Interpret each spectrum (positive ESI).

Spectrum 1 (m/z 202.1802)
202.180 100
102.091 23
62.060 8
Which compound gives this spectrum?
[M+H]+ of C11H23NO2; best candidate, uncertain: 4-Hydroxy-1-(2-hydroxyethyl)-2,2,6,6-tetramethylpiperidine, CC1(C)CC(O)CC(C)(C)N1CCO.
Ranked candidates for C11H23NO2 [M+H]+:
0.57 4-Hydroxy-1-(2-hydroxyethyl)-2,2,6,6-tetramethylpiperidine, CC1(C)CC(O)CC(C)(C)N1CCO
0.43 something else

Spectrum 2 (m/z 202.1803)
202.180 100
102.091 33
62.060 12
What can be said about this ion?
[M+H]+ of C11H23NO2; best candidate, uncertain: 4-Hydroxy-1-(2-hydroxyethyl)-2,2,6,6-tetramethylpiperidine, CC1(C)CC(O)CC(C)(C)N1CCO.
Ranked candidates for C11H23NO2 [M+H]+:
0.70 4-Hydroxy-1-(2-hydroxyethyl)-2,2,6,6-tetramethylpiperidine, CC1(C)CC(O)CC(C)(C)N1CCO
0.30 something else

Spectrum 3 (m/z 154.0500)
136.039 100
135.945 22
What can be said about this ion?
The ion is C7H8NO3+.

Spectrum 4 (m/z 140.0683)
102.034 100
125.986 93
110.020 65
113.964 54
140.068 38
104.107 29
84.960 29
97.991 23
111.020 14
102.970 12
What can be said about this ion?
Unassigned.

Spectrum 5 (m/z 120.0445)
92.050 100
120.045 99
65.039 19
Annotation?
C7H6NO+; most likely C7H5NO as [M+H]+. No structure assigned.
Ranked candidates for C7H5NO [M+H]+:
0.30 Anthranil, c1ccc2nocc2c1
0.70 something else

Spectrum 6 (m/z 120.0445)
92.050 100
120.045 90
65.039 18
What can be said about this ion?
C7H6NO+; most likely C7H5NO as [M+H]+. No structure assigned.
Ranked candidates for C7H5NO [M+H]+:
0.30 Anthranil, c1ccc2nocc2c1
0.70 something else

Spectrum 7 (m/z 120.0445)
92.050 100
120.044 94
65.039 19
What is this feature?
C7H6NO+; most likely C7H5NO as [M+H]+. No structure assigned.
Ranked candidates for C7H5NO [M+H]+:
0.30 Anthranil, c1ccc2nocc2c1
0.70 something else

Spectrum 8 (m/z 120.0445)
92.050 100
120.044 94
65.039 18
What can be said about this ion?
C7H6NO+; most likely C7H5NO as [M+H]+. No structure assigned.
Ranked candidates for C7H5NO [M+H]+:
0.30 Anthranil, c1ccc2nocc2c1
0.70 something else

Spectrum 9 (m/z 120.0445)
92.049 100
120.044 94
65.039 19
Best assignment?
C7H6NO+; most likely C7H5NO as [M+H]+. No structure assigned.
Ranked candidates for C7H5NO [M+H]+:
0.30 Anthranil, c1ccc2nocc2c1
0.70 something else

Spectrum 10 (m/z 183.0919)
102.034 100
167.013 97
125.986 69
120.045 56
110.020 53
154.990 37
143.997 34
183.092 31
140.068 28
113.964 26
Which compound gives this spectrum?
Likely inorganic or metal-containing ion. A better scan would help confirm this.

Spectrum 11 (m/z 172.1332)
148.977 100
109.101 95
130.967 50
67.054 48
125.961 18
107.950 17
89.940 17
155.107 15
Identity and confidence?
C9H18NO2+; most likely C9H14O2 as [M+NH4]+. No structure assigned. Much of the strong signal is not assigned to this ion.

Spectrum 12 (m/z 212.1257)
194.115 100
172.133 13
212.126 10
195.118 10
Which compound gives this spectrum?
C9H19NNaO3+; most likely C9H19NO3 as [M+Na]+. No structure assigned.

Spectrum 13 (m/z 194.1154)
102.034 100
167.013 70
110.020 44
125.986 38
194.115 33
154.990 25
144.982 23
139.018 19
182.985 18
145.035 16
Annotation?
Unassigned.

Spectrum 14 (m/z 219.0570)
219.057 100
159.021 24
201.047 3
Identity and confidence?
Best ion formula, uncertain: C12H12O2P+.

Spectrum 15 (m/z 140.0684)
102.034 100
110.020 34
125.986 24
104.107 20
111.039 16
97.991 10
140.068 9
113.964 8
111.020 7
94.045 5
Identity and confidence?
Unassigned.
